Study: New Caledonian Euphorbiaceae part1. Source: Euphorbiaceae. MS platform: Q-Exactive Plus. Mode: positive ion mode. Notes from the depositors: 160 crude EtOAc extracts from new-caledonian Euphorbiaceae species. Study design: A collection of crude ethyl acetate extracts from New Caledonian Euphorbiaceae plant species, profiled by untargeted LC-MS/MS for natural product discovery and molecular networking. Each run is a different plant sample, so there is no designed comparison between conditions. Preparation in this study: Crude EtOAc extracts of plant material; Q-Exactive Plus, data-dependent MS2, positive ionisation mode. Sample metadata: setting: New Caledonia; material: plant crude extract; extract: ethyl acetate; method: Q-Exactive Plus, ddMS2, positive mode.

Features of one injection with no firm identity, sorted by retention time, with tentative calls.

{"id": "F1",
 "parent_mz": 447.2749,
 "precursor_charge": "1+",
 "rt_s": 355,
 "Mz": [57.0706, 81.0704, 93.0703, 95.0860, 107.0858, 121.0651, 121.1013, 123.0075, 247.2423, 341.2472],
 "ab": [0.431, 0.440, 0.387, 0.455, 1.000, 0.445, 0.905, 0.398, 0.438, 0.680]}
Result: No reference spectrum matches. No formula scored well. Fragments with one fitting formula: 121.0651 C8H9O+, 107.0858 C8H11+, 95.0860 C7H11+, 93.0703 C7H9+, 81.0704 C6H9+, 57.0706 C4H9+.

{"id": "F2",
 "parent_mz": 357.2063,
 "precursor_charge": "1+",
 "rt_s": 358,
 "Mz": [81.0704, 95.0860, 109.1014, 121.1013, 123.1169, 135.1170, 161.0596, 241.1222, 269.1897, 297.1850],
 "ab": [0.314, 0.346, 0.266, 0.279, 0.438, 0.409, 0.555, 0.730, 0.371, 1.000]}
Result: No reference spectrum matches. No formula scored well. Fragments with one fitting formula: 109.1014 C8H13+, 95.0860 C7H11+, 81.0704 C6H9+.

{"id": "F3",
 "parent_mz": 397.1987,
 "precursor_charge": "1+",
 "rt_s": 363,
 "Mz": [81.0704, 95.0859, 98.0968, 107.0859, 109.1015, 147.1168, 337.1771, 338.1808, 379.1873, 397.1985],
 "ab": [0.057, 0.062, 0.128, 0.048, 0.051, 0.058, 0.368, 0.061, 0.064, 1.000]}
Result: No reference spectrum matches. No formula scored well. Fragments with one fitting formula: 109.1015 C8H13+, 107.0859 C8H11+, 98.0968 C6H12N+, 95.0859 C7H11+, 81.0704 C6H9+.
